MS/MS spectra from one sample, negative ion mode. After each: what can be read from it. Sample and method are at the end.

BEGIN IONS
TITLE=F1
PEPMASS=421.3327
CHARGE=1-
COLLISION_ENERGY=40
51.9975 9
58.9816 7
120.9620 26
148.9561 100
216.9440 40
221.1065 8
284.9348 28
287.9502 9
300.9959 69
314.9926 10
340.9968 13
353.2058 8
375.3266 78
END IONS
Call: The ion is C26H45O4-. Another ion of the same compound would help confirm this. Much of the strong signal is not assigned to this ion. Observed at 8.0 min.

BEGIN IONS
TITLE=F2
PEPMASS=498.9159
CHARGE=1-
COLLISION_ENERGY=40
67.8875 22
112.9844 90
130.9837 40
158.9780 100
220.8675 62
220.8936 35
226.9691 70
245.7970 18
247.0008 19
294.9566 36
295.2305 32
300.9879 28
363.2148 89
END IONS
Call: Likely inorganic or metal-containing ion. (p = 0.65) The spectrum may be mixed. Observed at 8.0 min.

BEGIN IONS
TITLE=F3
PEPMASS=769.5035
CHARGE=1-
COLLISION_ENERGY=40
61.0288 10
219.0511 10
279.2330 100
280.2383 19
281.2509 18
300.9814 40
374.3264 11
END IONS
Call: Ion formula probably C42H74O10P-. This scan alone may not settle the call. Observed at 8.0 min.

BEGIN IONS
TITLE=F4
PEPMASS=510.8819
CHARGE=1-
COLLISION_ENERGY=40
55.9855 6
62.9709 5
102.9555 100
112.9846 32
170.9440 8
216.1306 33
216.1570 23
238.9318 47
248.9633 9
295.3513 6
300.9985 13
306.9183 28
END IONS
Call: Likely inorganic or metal-containing ion. (p = 0.80). Observed at 8.0 min.

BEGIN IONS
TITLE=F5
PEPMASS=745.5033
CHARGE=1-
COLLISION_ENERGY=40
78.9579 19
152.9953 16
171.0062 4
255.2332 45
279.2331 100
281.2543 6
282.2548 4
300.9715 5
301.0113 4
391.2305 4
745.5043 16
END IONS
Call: The ion is C40H74O10P-. Observed at 8.0 min.

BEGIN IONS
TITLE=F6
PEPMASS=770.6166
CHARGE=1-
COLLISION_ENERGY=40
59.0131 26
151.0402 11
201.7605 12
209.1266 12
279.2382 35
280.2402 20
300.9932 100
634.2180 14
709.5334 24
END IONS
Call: Ion formula probably C44H84NO9-. This scan alone may not settle the call. Much of the strong signal is not assigned to this ion. Observed at 8.0 min.

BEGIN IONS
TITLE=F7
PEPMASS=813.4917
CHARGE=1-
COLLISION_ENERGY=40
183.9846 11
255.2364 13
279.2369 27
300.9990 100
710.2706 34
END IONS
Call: Ion formula probably C43H74O12P-. Another ion of the same compound would help confirm this. Observed at 8.0 min.

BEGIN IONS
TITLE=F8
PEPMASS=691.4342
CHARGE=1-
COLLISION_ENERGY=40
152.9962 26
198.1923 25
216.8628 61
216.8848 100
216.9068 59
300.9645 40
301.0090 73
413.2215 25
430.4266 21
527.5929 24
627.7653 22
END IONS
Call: Ion formula probably C39H64O8P-. Much of the strong signal is not assigned to this ion. Observed at 8.0 min.

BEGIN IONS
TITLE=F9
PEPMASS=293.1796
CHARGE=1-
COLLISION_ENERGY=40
89.0233 65 C3H5O3-
96.9590 71 HO4S-
113.0967 10 C7H13O-
125.0969 10 C8H13O-
149.0980 6
156.9979 8
157.0109 43
185.1182 21
235.1723 6 C12H27O2S-
236.1072 6
252.9926 16
273.0000 12
275.2033 19
293.1807 100
END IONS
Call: Likely formula C14H30O4S ([M-H]-, ion C14H29O4S-). This scan alone may not settle the call. (p = 0.91) The spectrum may be mixed. Observed at 8.0 min.
Ranked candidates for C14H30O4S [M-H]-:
- sodium-tetradecyl-sulfate, CCCCC(CC)CCC(CC(C)C)OS(=O)(=O)O, p=42%
- Myristyl sulfate, CCCCCCCCCCCCCCOS(=O)(=O)O, p=10%
- not listed, p=48%

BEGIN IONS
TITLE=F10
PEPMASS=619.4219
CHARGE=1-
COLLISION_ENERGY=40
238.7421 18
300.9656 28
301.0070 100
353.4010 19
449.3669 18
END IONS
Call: Ion formula probably C36H59O8-. This scan alone may not settle the call. Much of the strong signal is not assigned to this ion. Observed at 7.9 min.

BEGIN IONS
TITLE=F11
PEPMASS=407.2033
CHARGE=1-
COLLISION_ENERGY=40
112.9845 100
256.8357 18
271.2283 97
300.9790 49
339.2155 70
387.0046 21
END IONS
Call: Ion formula probably C20H30F3O5-. Another ion of the same compound would help confirm this. Observed at 8.0 min.

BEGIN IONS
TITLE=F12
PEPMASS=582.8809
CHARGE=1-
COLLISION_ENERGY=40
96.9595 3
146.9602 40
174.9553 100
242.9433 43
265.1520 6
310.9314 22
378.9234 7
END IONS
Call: Likely inorganic or metal-containing ion. (p = 0.80). Observed at 7.9 min.

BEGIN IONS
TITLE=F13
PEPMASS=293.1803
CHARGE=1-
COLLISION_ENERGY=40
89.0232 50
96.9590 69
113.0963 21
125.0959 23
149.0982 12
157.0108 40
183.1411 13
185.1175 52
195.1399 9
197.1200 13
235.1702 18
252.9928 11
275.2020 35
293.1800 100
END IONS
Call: Tentative formulas, best first: C14H29O4S-, score 0.19. The spectrum may be mixed. Observed at 8.0 min.

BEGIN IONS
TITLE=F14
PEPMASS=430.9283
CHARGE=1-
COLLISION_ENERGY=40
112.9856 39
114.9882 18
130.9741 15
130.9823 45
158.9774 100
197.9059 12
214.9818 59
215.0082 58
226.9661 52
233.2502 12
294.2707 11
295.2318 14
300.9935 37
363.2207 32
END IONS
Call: Likely inorganic or metal-containing ion. This scan alone may not settle the call. (p = 0.78) The spectrum may be mixed. Observed at 8.0 min.

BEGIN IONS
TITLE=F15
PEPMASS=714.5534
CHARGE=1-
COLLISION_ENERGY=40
59.0126 85 C2H3O2-
71.0127 37 C3H3O2-
89.0232 45 C3H5O3-
101.0243 24 C4H5O3-
113.0244 22 C5H5O3-
119.0351 24
179.0573 19 C9H9NO3-•
213.7648 100
225.2242 12
300.9728 17
301.0128 12
534.4959 23
552.5084 18
714.5507 29 precursor
END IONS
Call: Ion formula probably C40H76NO9-. This scan alone may not settle the call. (p = 0.80). Observed at 8.0 min.

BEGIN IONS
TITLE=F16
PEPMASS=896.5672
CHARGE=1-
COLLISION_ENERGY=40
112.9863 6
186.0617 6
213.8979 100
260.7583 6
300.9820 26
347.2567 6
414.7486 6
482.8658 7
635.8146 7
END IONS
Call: Ion formula probably C48H83NO12P-. Much of the strong signal is not assigned to this ion. Observed at 8.0 min.

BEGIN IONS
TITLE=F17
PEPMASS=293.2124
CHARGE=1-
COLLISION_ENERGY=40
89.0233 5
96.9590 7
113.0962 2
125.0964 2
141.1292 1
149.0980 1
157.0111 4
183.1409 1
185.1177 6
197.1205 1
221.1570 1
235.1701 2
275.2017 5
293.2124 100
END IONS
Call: Unknown. Observed at 8.0 min.

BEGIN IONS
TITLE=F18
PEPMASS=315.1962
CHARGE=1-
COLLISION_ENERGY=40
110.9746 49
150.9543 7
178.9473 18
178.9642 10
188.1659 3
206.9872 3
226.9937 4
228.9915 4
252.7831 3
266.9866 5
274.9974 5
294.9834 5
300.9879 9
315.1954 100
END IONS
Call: Ion formula probably C20H27O3-. This scan alone may not settle the call. The spectrum may be mixed. Observed at 8.0 min.

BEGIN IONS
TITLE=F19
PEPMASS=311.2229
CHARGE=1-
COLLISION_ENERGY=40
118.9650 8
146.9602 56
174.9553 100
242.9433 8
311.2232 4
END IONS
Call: Ion formula probably C18H31O4-. Another ion of the same compound would help confirm this. Much of the strong signal is not assigned to this ion. The spectrum may be mixed. Observed at 8.0 min.

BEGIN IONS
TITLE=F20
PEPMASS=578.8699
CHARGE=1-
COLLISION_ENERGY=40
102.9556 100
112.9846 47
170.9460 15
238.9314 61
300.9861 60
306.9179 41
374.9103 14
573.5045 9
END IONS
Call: Likely inorganic or metal-containing ion. (p = 0.80). Observed at 8.0 min.

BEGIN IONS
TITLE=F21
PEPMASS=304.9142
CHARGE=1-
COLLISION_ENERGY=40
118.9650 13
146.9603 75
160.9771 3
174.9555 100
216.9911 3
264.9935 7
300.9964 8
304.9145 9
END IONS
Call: Likely inorganic or metal-containing ion. (p = 0.80). Observed at 7.9 min.

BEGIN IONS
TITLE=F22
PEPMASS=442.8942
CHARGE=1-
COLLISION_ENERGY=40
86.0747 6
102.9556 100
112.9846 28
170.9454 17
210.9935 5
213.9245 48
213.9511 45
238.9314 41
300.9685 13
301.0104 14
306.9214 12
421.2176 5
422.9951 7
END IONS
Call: Likely inorganic or metal-containing ion. (p = 0.65). Observed at 8.0 min.

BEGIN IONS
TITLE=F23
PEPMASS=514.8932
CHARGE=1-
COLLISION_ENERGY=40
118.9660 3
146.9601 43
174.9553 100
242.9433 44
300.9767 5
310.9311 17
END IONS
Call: Likely inorganic or metal-containing ion. (p = 0.80). Observed at 8.0 min.

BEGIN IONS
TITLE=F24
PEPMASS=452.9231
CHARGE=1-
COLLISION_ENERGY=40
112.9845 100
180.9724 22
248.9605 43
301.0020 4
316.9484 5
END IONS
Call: Likely inorganic or metal-containing ion. (p = 0.80). Observed at 8.0 min.

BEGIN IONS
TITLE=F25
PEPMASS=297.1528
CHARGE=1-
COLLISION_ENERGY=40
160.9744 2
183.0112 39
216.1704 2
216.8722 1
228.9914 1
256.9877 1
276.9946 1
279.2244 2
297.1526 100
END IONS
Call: Tentative formulas, best first: C16H25O3S-, score 0.13. Observed at 7.9 min.

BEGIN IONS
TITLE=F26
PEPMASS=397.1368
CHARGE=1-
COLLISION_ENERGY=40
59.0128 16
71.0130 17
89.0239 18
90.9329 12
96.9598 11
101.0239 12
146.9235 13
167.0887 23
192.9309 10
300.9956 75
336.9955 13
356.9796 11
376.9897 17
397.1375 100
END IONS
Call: No annotation. The spectrum may be mixed. Observed at 8.1 min.

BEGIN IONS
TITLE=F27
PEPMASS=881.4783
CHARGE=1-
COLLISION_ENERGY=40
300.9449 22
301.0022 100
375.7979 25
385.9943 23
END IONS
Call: Ion formula probably C44H73F3O12P-. Observed at 8.0 min.

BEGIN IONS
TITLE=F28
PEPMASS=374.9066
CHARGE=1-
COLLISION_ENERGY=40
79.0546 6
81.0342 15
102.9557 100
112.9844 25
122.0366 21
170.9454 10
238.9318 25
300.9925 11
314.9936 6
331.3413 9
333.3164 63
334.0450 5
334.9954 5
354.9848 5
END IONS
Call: Not annotated. The spectrum may be mixed. Observed at 8.0 min.

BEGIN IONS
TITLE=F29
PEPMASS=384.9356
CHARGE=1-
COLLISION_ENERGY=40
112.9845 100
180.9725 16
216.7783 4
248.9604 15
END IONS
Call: Probably not a sample metabolite as such: salt cluster ion, C6O6F9Na2-. (p = 0.96). Observed at 8.0 min.

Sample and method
Species: Triticum aestivum
Instrument: Thermo Q Exactive HF-X Orbitrap
Strain: Zhengmai 7698
Method: negative polarity, C18
Extract: 80% methanol
Material: grain
Sample: cultivar: ZM7698; sample source: wheat grains
Project: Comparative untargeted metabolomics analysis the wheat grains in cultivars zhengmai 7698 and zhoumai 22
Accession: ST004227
